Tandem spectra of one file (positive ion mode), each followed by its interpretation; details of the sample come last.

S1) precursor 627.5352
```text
55.055: 29 = C4H7+
57.071: 87 = C4H9+
67.055: 77 = C5H7+
69.070: 32 = C5H9+
71.086: 51 = C5H11+
79.055: 45 = C6H7+
81.070: 71 = C6H9+
83.086: 22 = C6H11+
85.102: 26 = C6H13+
91.055: 88 = C7H7+
93.070: 38 = C7H9+
95.086: 71 = C7H11+
105.070: 48 = C8H9+
109.101: 27 = C8H13+
119.085: 34 = C9H11+
229.001: 27
341.304: 100
627.534: 59 = C41H71O4+ (precursor)
```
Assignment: Best ion formula, uncertain: C41H71O4+. Elutes at 4.3 min.

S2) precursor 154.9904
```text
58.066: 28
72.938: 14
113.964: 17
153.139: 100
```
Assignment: No annotation. Elutes at 4.0 min.

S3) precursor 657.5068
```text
55.055: 8 = C4H7+
57.071: 10 = C4H9+
67.055: 13 = C5H7+
69.071: 12 = C5H9+
71.086: 9 = C5H11+
74.097: 22
79.055: 6 = C6H7+
81.070: 14 = C6H9+
83.086: 7 = C6H11+
91.054: 5 = C7H7+
93.070: 7 = C7H9+
95.086: 14 = C7H11+
96.045: 6
97.101: 4 = C7H13+
109.101: 6 = C8H13+
121.102: 4 = C9H13+
319.224: 6
657.505: 100 = C39H70NaO6+ (precursor)
```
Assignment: Ion formula C39H70NaO6+; adduct and structure open. Likely class: Glycerolipids. Elutes at 4.2 min.

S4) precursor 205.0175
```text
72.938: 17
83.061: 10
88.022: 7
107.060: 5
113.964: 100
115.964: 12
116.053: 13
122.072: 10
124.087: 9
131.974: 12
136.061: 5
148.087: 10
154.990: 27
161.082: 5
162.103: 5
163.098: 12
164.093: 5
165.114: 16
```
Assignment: Unknown. Elutes at 4.2 min.

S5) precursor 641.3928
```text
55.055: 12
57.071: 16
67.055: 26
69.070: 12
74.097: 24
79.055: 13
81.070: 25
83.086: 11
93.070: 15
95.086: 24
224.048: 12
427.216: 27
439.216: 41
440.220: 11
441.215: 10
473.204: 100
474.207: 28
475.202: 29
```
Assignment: Fragments with one fitting formula: 95.086 C7H11+, 93.070 C7H9+, 83.086 C6H11+, 81.070 C6H9+, 79.055 C6H7+, 74.097 C4H12N+, 69.070 C5H9+, 67.055 C5H7+, 57.071 C4H9+, 55.055 C4H7+. Elutes at 4.1 min.

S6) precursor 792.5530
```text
57.071: 41 = C4H9+
67.055: 61 = C5H7+
69.070: 26 = C5H9+
71.086: 27 = C5H11+
74.097: 26 = C4H12N+
79.055: 34 = C6H7+
81.070: 53 = C6H9+
86.097: 30 = C5H12N+
91.055: 46 = C7H7+
93.070: 33 = C7H9+
95.086: 53 = C7H11+
105.070: 22 = C8H9+
109.101: 22 = C8H13+
125.000: 23 = C2H6O4P+
184.073: 100 = C5H15NO4P+
651.533: 77
652.537: 28
653.547: 20
```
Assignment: Best ion formula, uncertain: C45H79NO8P+. Elutes at 4.3 min.

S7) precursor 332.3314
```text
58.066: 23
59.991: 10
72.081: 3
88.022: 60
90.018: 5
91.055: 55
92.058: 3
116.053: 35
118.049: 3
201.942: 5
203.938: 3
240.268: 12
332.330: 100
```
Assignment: Likely Benzyl-dimethyl-tetradecylammonium, CCCCCCCCCCCCCC[N+](C)(C)Cc1ccccc1 or a close isomer (C23H42N, [M]+). Elutes at 4.3 min.

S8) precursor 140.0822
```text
56.050: 20 = C3H6N+ (loss of C3H4N2O)
57.045: 19 = C2H5N2+ (loss of C4H5NO)
57.935: 25
58.029: 28 = C2H4NO+ (loss of C4H6N2)
69.045: 14 = C3H5N2+ (loss of C3H5NO)
70.066: 37 = C4H8N+ (loss of C2H2N2O)
72.081: 16 = C4H10N+ (loss of C2N2O)
97.076: 23 = C5H9N2+ (loss of HNCO)
98.072: 100 = C4H8N3+ (loss of C2H2O)
98.097: 35
99.056: 28 = C4H7N2O+ (loss of C2H3N)
111.092: 16
116.972: 73
118.968: 20
121.040: 19
122.071: 51 = C6H8N3+ (loss of H2O)
138.102: 41
140.081: 64 = C6H10N3O+ (precursor)
```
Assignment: Ion C6H10N3O+, likely [M+H]+ of C6H9N3O; structure open. Elutes at 4.0 min.

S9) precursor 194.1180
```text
58.066: 23 = C3H8N+
81.070: 4 = C6H9+
89.060: 8
105.070: 4 = C8H9+ (loss of C3H7NO2)
107.049: 14 = C7H7O+ (loss of C4H9NO)
113.964: 9
121.076: 4
133.065: 5 = C9H9O+ (loss of C2H7NO)
134.096: 11 = C9H12N+ (loss of C2H4O2)
135.044: 81 = C8H7O2+ (loss of C3H9N)
136.048: 7
136.086: 9
151.098: 5
152.081: 4
176.070: 4
192.137: 8
192.175: 18
194.117: 100 = C11H16NO2+ (precursor)
```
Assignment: Ion C11H16NO2+, likely [M+H]+ of C11H15NO2; structure open. Elutes at 4.3 min.

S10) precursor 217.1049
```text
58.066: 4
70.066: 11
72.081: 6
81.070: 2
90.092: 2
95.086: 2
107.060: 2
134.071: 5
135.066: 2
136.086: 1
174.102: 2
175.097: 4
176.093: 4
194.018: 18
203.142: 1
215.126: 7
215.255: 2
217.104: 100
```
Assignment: Fragments with one fitting formula: 134.071 C7H8N3+, 107.060 C6H7N2+, 81.070 C6H9+, 72.081 C4H10N+, 70.066 C4H8N+, 58.066 C3H8N+. Elutes at 4.1 min.

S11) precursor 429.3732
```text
55.055: 16 = C4H7+
57.071: 50 = C4H9+
67.055: 17 = C5H7+
69.045: 13
69.070: 19 = C5H9+
71.086: 31 = C5H11+
81.070: 26 = C6H9+
85.102: 14 = C6H13+
95.086: 26 = C7H11+
109.101: 15 = C8H13+
149.096: 15 = C10H13O+
163.111: 19 = C11H15O+
165.091: 92 = C10H13O2+
167.070: 24
177.091: 13 = C11H13O2+
311.294: 100
312.298: 18
429.372: 80 = C29H49O2+ (precursor)
```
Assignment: Best ion formula, uncertain: C29H49O2+. Elutes at 3.9 min.
Possible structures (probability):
Cc1c(C)c2c(c(C)c1O)C=CC(C)(CCCC(C)CCCC(C)CCCC(C)C)O2 as [M+H]+ 0.10
Tocopherylquinone, CC1=C(C)C(=O)C(CCC(C)(O)CCCC(C)CCCC(C)CCCC(C)C)=C(C)C1=O as [M+H-H2O]+ 0.05
Cc1c(C)c2c(c(C)c1O)CCC(C)(CCCC(C)CCCC(C)CCCC(C)(C)O)O2 as [M+H-H2O]+ 0.04
none of these 0.81

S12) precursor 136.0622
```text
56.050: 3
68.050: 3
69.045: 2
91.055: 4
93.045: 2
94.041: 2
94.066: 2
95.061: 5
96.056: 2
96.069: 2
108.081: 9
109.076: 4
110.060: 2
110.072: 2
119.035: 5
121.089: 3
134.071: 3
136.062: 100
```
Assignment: Ion formula C5H6N5+; adduct and structure open. Elutes at 4.0 min.

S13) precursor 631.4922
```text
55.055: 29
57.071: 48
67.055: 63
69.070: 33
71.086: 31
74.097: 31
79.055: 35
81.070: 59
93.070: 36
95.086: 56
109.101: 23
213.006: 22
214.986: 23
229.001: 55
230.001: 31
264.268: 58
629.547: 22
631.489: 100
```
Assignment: Fragments with one fitting formula: 109.101 C8H13+, 95.086 C7H11+, 93.070 C7H9+, 81.070 C6H9+, 79.055 C6H7+, 74.097 C4H12N+, 71.086 C5H11+, 69.070 C5H9+, 67.055 C5H7+, 57.071 C4H9+, 55.055 C4H7+. Elutes at 4.1 min.

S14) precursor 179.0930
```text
68.050: 13 = C4H6N+
88.022: 31
91.055: 17
95.061: 33 = C5H7N2+ (loss of C3H4N2O)
96.056: 11 = C4H6N3+ (loss of C4H5NO)
97.040: 11 = C4H5N2O+ (loss of C4H6N2)
110.072: 16 = C5H8N3+ (loss of C3H3NO)
111.968: 20
116.972: 53
119.049: 16
120.081: 32
122.071: 10 = C6H8N3+ (loss of C2H3NO)
136.087: 19 = C7H10N3+ (loss of HNCO)
137.082: 100 = C6H9N4+ (loss of C2H2O)
138.102: 17
139.988: 34
164.040: 9
179.093: 34 = C8H11N4O+ (precursor)
```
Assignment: Best ion formula, uncertain: C8H11N4O+. A better scan would help confirm this. Elutes at 4.1 min.

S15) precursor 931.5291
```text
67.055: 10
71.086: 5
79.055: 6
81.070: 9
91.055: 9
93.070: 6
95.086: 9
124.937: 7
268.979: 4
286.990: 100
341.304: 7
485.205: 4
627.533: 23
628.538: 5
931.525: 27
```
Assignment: Fragments with one fitting formula: 95.086 C7H11+, 93.070 C7H9+, 91.055 C7H7+, 81.070 C6H9+, 79.055 C6H7+, 67.055 C5H7+. Elutes at 4.3 min.

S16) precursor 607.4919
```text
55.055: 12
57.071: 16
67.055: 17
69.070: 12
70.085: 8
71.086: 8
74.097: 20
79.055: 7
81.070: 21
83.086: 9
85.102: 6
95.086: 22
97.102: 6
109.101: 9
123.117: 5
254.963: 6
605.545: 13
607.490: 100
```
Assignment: Fragments with one fitting formula: 123.117 C9H15+, 109.101 C8H13+, 97.102 C7H13+, 95.086 C7H11+, 85.102 C6H13+, 83.086 C6H11+, 81.070 C6H9+, 79.055 C6H7+, 74.097 C4H12N+, 71.086 C5H11+, 69.070 C5H9+, 67.055 C5H7+, 57.071 C4H9+, 55.055 C4H7+. Elutes at 4.3 min.

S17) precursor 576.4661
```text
55.055: 21 = C4H7+
57.071: 65 = C4H9+
67.055: 46 = C5H7+
69.070: 29 = C5H9+
71.086: 45 = C5H11+
73.029: 25 = C3H5O2+
79.055: 12 = C6H7+
81.070: 51 = C6H9+
83.086: 22 = C6H11+
85.102: 26 = C6H13+
93.070: 13 = C7H9+
95.086: 47 = C7H11+
97.101: 18 = C7H13+
105.001: 100 = C3H5O2S+
109.101: 20 = C8H13+
345.209: 12
408.141: 18
531.407: 16 = C30H59O5S+ (loss of C2H7N)
```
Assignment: Ion C32H66NO5S+, likely [M+NH4]+ of C32H62O5S; structure open. Elutes at 3.8 min.

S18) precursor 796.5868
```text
57.071: 27 = C4H9+
67.055: 36 = C5H7+
69.070: 21 = C5H9+
71.086: 19 = C5H11+
74.097: 100 = C4H12N+
79.055: 19 = C6H7+
81.070: 47 = C6H9+
86.097: 22 = C5H12N+
91.055: 23 = C7H7+
93.070: 20 = C7H9+
95.086: 39 = C7H11+
105.070: 14 = C8H9+
109.101: 20 = C8H13+
125.000: 15 = C2H6O4P+
184.073: 67 = C5H15NO4P+
195.003: 38
197.081: 28 = C10H13O4+
655.565: 30 = C43H75O4+
```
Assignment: Best ion formula, uncertain: C45H83NO8P+. Likely class: Glycerophospholipids. Elutes at 4.2 min.

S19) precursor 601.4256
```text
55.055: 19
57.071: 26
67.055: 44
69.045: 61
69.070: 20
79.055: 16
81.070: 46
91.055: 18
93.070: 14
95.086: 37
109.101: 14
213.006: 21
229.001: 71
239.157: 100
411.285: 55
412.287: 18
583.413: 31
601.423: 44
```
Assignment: Fragments with one fitting formula: 109.101 C8H13+, 95.086 C7H11+, 93.070 C7H9+, 91.055 C7H7+, 81.070 C6H9+, 79.055 C6H7+, 69.070 C5H9+, 69.045 C3H5N2+, 67.055 C5H7+, 57.071 C4H9+, 55.055 C4H7+. Elutes at 4.3 min.

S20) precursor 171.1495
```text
55.055: 18 = C4H7+
72.045: 90 = C3H6NO+ (loss of C6H13N)
72.081: 8 = C4H10N+ (loss of C5H9NO)
83.086: 22 = C6H11+ (loss of C3H8N2O)
89.071: 85 = C3H9N2O+ (loss of C6H10)
90.075: 4
92.050: 59 = C6H6N+ (loss of C3H13NO)
93.058: 80 = C6H7N+•
94.061: 4
100.112: 44 = C6H14N+ (loss of C3H5NO)
124.112: 12 = C8H14N+ (loss of CH5NO)
128.951: 9
153.069: 6
171.149: 100 = C9H19N2O+ (precursor)
```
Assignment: Ion C9H19N2O+, likely [M+H]+ of C9H18N2O; structure open. Elutes at 4.2 min.
Possible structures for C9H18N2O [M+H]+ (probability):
3-Cyclohexyl-1,1-dimethylurea, CN(C)C(=O)NC1CCCCC1 0.31
none of these 0.69

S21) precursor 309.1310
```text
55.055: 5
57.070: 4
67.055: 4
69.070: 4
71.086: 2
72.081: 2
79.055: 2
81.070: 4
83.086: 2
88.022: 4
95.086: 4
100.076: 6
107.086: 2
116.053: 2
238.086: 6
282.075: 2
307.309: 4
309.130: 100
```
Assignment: Fragments with one fitting formula: 107.086 C8H11+, 100.076 C5H10NO+, 95.086 C7H11+, 83.086 C6H11+, 81.070 C6H9+, 79.055 C6H7+, 72.081 C4H10N+, 71.086 C5H11+, 69.070 C5H9+, 67.055 C5H7+, 57.070 C4H9+, 55.055 C4H7+. Elutes at 4.2 min.

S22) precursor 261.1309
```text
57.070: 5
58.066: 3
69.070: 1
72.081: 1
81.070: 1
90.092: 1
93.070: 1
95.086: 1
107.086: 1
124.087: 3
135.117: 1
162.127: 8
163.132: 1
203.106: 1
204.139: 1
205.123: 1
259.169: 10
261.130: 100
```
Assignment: Fragments with one fitting formula: 135.117 C10H15+, 124.087 C6H10N3+, 107.086 C8H11+, 95.086 C7H11+, 93.070 C7H9+, 90.092 C4H12NO+, 81.070 C6H9+, 72.081 C4H10N+, 69.070 C5H9+, 58.066 C3H8N+, 57.070 C4H9+. Elutes at 4.3 min.

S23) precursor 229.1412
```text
55.055: 3 = C4H7+
57.071: 9 = C4H9+
58.066: 20
67.055: 6 = C5H7+
72.081: 7
81.070: 5 = C6H9+
83.086: 5 = C6H11+
95.086: 7 = C7H11+
100.112: 5
107.060: 6
112.050: 6
116.952: 3
118.967: 6
124.087: 7
148.087: 19
189.114: 9
206.017: 4
229.141: 100 = C10H22NaO4+ (precursor)
```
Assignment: Best ion formula, uncertain: C10H22NaO4+. This spectrum alone may not be enough to confirm it. Elutes at 4.3 min.

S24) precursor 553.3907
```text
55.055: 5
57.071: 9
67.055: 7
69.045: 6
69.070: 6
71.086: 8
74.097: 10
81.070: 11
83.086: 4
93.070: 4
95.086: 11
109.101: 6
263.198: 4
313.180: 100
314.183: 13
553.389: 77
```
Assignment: Best ion formula, uncertain: C30H58NaO5S+. A better scan would help confirm this. Elutes at 3.8 min.

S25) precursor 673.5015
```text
55.055: 24 = C4H7+
57.071: 27 = C4H9+
67.055: 30 = C5H7+
69.045: 25
69.070: 28 = C5H9+
71.086: 28 = C5H11+
74.097: 70
79.055: 22 = C6H7+
81.070: 47 = C6H9+
83.086: 18 = C6H11+
93.070: 17 = C7H9+
95.086: 36 = C7H11+
107.086: 22 = C8H11+
109.101: 25 = C8H13+
254.962: 20
292.300: 16
333.204: 14 = C18H30NaO4+
673.501: 100 = C39H70NaO7+ (precursor)
```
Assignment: Best ion formula, uncertain: C39H70NaO7+. This ion alone may not settle the call. Elutes at 4.0 min.

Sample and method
Mass spectrometer: Q Exactive Plus
Preparation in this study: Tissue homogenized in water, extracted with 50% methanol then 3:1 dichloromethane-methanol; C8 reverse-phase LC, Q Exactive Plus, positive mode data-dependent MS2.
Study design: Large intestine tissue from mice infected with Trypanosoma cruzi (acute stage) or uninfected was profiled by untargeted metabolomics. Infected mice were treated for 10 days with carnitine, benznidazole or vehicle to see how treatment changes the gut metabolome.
Run details: run type: standard; method: C8 reverse phase, positive mode ddMS2, Q Exactive Plus
Dataset: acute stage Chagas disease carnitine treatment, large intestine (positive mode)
